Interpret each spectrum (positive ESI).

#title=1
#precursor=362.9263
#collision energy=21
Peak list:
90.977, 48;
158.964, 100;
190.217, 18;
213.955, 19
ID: Likely inorganic or metal-containing ion. Estimated probability 0.65. Retention 1379 s.

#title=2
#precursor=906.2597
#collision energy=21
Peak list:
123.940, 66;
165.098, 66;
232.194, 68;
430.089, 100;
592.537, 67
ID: Likely siloxane background ion. This scan alone may not settle the call. Estimated probability 0.93. Retention 1379 s.

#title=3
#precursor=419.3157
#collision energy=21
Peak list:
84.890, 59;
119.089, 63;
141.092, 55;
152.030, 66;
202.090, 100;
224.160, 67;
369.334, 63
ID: Best ion formula, uncertain: C26H43O4+. This scan alone may not settle the call. Some main peaks are unassigned, so the spectrum may be mixed. Retention 1380 s.

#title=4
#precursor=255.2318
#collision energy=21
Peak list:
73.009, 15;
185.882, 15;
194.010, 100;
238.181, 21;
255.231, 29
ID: Best ion formula, uncertain: C16H31O2+. Some main peaks are unassigned, so the spectrum may be mixed. Retention 1380 s.

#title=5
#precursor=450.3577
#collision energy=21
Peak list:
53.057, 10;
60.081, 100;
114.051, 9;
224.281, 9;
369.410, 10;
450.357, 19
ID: Best ion formula, uncertain: C27H48NO4+. Estimated probability 0.52. Retention 1380 s.
Annotated peaks: 450.357 precursor; 60.081 C3H10N+

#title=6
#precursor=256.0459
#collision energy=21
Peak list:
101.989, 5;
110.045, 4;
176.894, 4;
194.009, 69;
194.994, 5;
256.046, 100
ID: Formula candidates: C11H14NO2S2+ 0.18. The spectrum may be mixed. Retention 1380 s.

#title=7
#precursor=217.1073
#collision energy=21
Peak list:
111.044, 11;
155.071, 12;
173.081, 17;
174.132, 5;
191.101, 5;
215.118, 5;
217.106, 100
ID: Best ion formula, uncertain: C10H17O5+. The call may need more than this one scan. Estimated probability 0.73. Retention 1380 s.
Chance of each structure: bis(2-hydroxyethyl) hexanedioate, O=C(CCCCC(=O)OCCO)OCCO as [M+H-H2O]+ 0.09; Lactone G (AA-DEG), O=C1CCCCC(=O)OCCOCCO1 as [M+H]+ 0.09; 6-[2-(2-hydroxyethoxy)ethoxy]-6-oxohexanoic acid, O=C(O)CCCCC(=O)OCCOCCO as [M+H-H2O]+ 0.06; none of these 0.76
Annotated peaks: 217.106 precursor; 173.081 C8H13O4+ (loss of C2H4O); 155.071 C8H11O3+ (loss of C2H6O2); 111.044 C6H7O2+

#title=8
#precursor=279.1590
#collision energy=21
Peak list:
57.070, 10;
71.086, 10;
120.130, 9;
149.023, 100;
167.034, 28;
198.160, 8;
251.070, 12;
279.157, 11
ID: [M+H]+ of C16H22O4; best candidate, uncertain: MEHP, CCCCC(CC)COC(=O)c1ccccc1C(=O)O. Estimated probability 0.66. Retention 1381 s.
Chance of each structure for C16H22O4 [M+H]+: MEHP, CCCCC(CC)COC(=O)c1ccccc1C(=O)O 0.66; Octyl hydrogen phthalate, CCCCCCCCOC(=O)c1ccccc1C(=O)O 0.04; none of these 0.30
Annotated peaks: 279.157 precursor; 167.034 C8H7O4+; 149.023 C8H5O3+; 71.086 C5H11+; 57.070 C4H9+

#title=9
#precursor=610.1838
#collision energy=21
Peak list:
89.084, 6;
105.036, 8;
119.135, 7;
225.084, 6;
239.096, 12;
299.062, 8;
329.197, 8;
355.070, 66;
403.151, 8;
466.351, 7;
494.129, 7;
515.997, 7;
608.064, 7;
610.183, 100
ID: Likely siloxane background ion. This scan alone may not settle the call. Estimated probability 0.93. Retention 1381 s.

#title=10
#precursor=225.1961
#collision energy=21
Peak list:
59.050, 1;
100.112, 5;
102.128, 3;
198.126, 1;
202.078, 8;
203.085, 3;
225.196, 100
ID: Best ion formula, uncertain: C13H25N2O+. Retention 1383 s.

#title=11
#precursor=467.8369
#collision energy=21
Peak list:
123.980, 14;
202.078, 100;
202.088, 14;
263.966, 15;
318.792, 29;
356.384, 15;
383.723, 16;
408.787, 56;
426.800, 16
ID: Likely inorganic or metal-containing ion. This scan alone may not settle the call. Estimated probability 0.78. Retention 1383 s.

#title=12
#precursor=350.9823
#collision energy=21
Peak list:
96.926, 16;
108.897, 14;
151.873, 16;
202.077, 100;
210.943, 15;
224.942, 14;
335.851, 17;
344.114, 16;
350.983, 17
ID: Likely inorganic or metal-containing ion. Estimated probability 0.65. Retention 1383 s.

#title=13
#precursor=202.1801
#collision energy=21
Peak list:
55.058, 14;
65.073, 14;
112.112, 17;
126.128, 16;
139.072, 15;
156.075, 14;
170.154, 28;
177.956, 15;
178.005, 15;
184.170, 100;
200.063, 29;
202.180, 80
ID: The ion is C11H24NO2+. This scan alone may not settle the call. Estimated probability 0.98. Retention 1384 s.
Annotated peaks: 202.180 precursor; 184.170 C11H22NO+ (loss of H2O); 170.154 C10H20NO+ (loss of CH4O); 126.128 C8H16N+ (loss of C3H8O2); 112.112 C7H14N+ (loss of C4H10O2)

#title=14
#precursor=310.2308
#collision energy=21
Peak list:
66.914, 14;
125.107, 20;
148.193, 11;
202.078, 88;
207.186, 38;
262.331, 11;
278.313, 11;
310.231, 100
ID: Best ion formula, uncertain: C17H32N3S+. This scan alone may not settle the call. Retention 1384 s.

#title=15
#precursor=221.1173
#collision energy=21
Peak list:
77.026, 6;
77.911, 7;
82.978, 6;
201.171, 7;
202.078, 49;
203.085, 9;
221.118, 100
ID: Best ion formula, uncertain: C13H17O3+. Possibly formed in the source. Retention 1385 s.

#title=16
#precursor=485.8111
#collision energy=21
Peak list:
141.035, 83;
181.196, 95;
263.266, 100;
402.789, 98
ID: Likely inorganic or metal-containing ion. This scan alone may not settle the call. Estimated probability 0.78. Retention 1385 s.

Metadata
Sample origin: Homo sapiens; human cytomegalovirus
Mass spectrometer: Thermo Orbitrap Exploris 240
Study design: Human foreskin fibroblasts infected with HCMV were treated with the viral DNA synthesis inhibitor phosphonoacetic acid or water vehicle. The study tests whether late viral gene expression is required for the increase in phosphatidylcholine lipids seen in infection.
This injection: material: cultured primary fibroblast cells; strain: primary human foreskin fibroblasts (HFF); dose: 100 ug/mL; treatment: HCMV infection with phosphonoacetic acid; method: positive mode, reversed phase C18; time: 72 hours post infection
Title: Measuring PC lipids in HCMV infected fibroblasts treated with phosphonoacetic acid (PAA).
